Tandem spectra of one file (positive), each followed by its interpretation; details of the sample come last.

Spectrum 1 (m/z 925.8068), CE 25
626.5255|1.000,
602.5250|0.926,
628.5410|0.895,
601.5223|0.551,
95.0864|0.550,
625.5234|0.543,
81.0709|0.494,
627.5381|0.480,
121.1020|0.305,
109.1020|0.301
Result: Composition C59H106NO6+; not identified further. Class: Glycerolipids. What was isolated is the M+1 isotope of that ion. Confidence 0.98. tR 996 s.

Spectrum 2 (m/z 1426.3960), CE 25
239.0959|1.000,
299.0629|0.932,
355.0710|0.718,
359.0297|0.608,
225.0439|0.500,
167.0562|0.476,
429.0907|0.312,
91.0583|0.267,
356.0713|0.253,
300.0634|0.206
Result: Reads as siloxane background ion. Confidence 0.95. tR 997 s.

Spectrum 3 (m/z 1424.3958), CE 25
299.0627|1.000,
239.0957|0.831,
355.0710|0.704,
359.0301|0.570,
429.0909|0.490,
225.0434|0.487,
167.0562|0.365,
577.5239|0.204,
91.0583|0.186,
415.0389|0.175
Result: Reads as siloxane background ion. Confidence 0.95. tR 997 s.

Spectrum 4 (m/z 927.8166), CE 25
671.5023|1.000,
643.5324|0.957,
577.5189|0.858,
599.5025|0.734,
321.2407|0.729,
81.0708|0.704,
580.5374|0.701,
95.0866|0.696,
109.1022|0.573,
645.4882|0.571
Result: Composition C58H107N2O6+; not identified further. This ion alone may not settle the call. Confidence 0.95. The spectrum may be mixed. tR 998 s.
Assigned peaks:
645.4882 C38H65N2O6+
599.5025 C34H67N2O6+
580.5374 C39H68N2O+•
577.5189 C32H69N2O6+
321.2407 C15H33N2O5+
109.1022 C8H13+
95.0866 C7H11+
81.0708 C6H9+

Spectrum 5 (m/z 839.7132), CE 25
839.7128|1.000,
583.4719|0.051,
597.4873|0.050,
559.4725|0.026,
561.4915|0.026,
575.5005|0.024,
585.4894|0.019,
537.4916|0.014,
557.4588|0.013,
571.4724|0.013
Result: Composition C52H96NaO6+; not identified further. tR 998 s.

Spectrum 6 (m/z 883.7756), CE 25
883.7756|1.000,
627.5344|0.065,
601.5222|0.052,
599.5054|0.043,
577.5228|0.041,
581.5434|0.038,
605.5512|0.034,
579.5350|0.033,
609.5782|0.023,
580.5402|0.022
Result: Composition C55H104NaO6+; not identified further. tR 998 s.

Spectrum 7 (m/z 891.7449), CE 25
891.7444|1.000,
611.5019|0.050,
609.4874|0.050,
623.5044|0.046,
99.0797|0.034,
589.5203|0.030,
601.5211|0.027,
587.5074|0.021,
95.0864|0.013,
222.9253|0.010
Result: Composition C56H100NaO6+; not identified further. Class: Glycerolipids. Confidence 0.98. tR 999 s.
Assigned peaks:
891.7444 C56H100NaO6+ precursor
623.5044 C39H68NaO4+
601.5211 C37H70NaO4+
589.5203 C36H70NaO4+
95.0864 C7H11+

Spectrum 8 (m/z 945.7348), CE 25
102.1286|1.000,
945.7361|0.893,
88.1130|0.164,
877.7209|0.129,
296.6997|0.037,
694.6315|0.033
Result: Tentative composition C59H102KO6+. This ion alone may not settle the call. Some main peaks are unassigned, so the spectrum may be mixed. tR 1000 s.

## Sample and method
Organism or sample type: Mus musculus
Acquired on: Thermo Q Exactive Plus Orbitrap
Treatment: normal diet
Material: liver
Time: 16 weeks
Method: positive mode, reversed phase C18
Genotype: LBP overexpression knock-in (LBP KI/KI)
Sample: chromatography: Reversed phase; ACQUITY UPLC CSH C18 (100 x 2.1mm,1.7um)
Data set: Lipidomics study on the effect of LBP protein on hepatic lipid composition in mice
